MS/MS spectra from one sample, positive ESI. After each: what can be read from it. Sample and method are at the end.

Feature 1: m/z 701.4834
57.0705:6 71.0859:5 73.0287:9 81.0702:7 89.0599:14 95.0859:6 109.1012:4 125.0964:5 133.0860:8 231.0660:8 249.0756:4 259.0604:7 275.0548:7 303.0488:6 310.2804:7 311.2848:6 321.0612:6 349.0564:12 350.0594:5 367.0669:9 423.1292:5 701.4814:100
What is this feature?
Tentative composition C36H70NaO11+. Another ion of the same compound would help confirm this. (p = 0.57). Observed at 5.3 min.
Peak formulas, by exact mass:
- 57.0705 C4H9+
- 71.0859 C5H11+
- 73.0287 C3H5O2+
- 81.0702 C6H9+
- 89.0599 C4H9O2+
- 95.0859 C7H11+
- 109.1012 C8H13+
- 125.0964 C8H13O+
- 133.0860 C6H13O3+
- 231.0660 C13H11O4+
- 249.0756 C13H13O5+
- 701.4814 C36H70NaO11+ (precursor)

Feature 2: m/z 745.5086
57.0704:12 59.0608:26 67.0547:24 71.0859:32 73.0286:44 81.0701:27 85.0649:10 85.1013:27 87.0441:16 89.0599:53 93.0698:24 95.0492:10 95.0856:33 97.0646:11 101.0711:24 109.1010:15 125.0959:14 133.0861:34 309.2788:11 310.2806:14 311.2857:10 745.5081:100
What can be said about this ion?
Likely formula C38H74O12 ([M+Na]+, ion C38H74NaO12+). Another ion of the same compound would help confirm this. (p = 0.77). Observed at 5.3 min.
Peak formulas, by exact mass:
- 57.0704 C4H9+
- 67.0547 C5H7+
- 71.0859 C5H11+
- 73.0286 C3H5O2+
- 81.0701 C6H9+
- 85.0649 C5H9O+
- 85.1013 C6H13+
- 87.0441 C4H7O2+
- 89.0599 C4H9O2+
- 93.0698 C7H9+
- 95.0492 C6H7O+
- 95.0856 C7H11+
- 97.0646 C6H9O+
- 109.1010 C8H13+
- 125.0959 C8H13O+
- 133.0861 C6H13O3+
- 309.2788 C20H37O2+
- 745.5081 C38H74NaO12+ (precursor)

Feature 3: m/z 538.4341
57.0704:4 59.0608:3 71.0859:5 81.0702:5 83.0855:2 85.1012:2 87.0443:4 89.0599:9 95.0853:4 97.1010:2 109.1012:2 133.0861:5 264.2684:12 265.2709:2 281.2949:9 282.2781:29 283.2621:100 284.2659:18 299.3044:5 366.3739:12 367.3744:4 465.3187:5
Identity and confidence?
Tentative composition C28H60NO8+. (p = 0.62). Observed at 5.3 min.
Peak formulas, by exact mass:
- 71.0859 C5H11+
- 81.0702 C6H9+
- 95.0853 C7H11+
- 264.2684 C18H34N+
- 282.2781 C18H36NO+
- 283.2621 C18H35O2+

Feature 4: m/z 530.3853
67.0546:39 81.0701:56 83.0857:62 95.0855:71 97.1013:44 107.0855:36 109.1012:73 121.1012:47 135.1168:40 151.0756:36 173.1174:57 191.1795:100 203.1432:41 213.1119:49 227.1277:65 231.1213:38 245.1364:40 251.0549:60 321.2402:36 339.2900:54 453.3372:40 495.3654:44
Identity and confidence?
Likely formula C32H48O5 ([M+NH4]+, ion C32H52NO5+). This scan alone may not settle the call. (p = 0.84). Observed at 5.3 min.
Peak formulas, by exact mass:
- 67.0546 C5H7+
- 81.0701 C6H9+
- 83.0857 C6H11+
- 95.0855 C7H11+
- 97.1013 C7H13+
- 107.0855 C8H11+
- 109.1012 C8H13+
- 135.1168 C10H15+
- 151.0756 C9H11O2+
- 173.1174 C9H17O3+
- 191.1795 C14H23+
- 203.1432 C14H19O+
- 213.1119 C11H17O4+
- 227.1277 C12H19O4+
- 339.2900 C21H39O3+
- 453.3372 C30H45O3+

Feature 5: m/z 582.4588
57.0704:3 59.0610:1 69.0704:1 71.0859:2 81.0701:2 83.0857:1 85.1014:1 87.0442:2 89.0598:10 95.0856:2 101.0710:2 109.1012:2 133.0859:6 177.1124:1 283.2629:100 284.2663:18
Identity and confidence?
Likely CCCCCCCCCCCCCCCC(=O)OCCOCCOCCOCCOCCOCCOCCO or a close isomer (C30H60O9, [M+NH4]+). (p = 0.71). Observed at 5.3 min.
Peak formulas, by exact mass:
- 89.0598 C4H9O2+
- 133.0859 C6H13O3+
- 283.2629 C18H35O2+
Structure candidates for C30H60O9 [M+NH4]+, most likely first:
- CCCCCCCCCCCCCCCC(=O)OCCOCCOCCOCCOCCOCCOCCO 71%
- other 29%

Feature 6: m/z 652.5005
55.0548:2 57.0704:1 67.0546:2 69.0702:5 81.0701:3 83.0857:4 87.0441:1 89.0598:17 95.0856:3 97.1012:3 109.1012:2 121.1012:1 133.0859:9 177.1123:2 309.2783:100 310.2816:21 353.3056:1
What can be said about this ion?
Tentatively CCCCCCCCC=CCCCCCCCC(=O)OCCOCCOCCOCCOCCOCCOCCOCCO or a related isomer (C34H66O10, [M+NH4]+). Class: Fatty Acyls. (p = 0.59). Observed at 5.3 min.
Peak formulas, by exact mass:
- 69.0702 C5H9+
- 309.2783 C20H37O2+
Structure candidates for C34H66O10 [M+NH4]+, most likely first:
- CCCCCCCCC=CCCCCCCCC(=O)OCCOCCOCCOCCOCCOCCOCCOCCO 59%
- other 41%

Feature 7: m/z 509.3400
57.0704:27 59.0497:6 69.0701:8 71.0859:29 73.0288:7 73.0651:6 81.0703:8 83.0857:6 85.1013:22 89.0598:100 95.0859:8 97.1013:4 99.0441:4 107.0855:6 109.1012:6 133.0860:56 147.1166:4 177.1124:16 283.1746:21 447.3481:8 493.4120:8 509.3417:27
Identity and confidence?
Small ions: 109.1012 C8H13+, 107.0855 C8H11+, 95.0859 C7H11+, 89.0598 C4H9O2+, 85.1013 C6H13+, 83.0857 C6H11+, 81.0703 C6H9+, 73.0651 C4H9O+, 73.0288 C3H5O2+, 71.0859 C5H11+, 69.0701 C5H9+, 59.0497 C3H7O+, 57.0704 C4H9+. Observed at 5.3 min.

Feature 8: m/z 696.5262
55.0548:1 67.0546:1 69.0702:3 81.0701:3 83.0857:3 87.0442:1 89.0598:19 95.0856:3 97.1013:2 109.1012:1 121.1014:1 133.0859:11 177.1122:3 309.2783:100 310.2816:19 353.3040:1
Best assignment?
Tentatively CCCCCCCCC=CCCCCCCCC(=O)OCCOCCOCCOCCOCCOCCOCCOCCOCCO or a related isomer (C36H70O11, [M+NH4]+). Class: Fatty Acyls. (p = 0.65). Observed at 5.3 min.
Peak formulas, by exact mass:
- 89.0598 C4H9O2+
- 133.0859 C6H13O3+
- 309.2783 C20H37O2+
Structure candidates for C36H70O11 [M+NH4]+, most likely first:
- CCCCCCCCC=CCCCCCCCC(=O)OCCOCCOCCOCCOCCOCCOCCOCCOCCO 65%
- other 35%

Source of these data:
Sample origin: Homo sapiens
Instrument: Q Exactive
Study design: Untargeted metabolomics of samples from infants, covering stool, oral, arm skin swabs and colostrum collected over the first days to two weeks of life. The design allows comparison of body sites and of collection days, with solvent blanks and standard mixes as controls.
Sample metadata: material: feces; extract: ethanol-water (9:1); method: C18 reverse phase, positive ESI, Q Exactive; time: day 7
Repository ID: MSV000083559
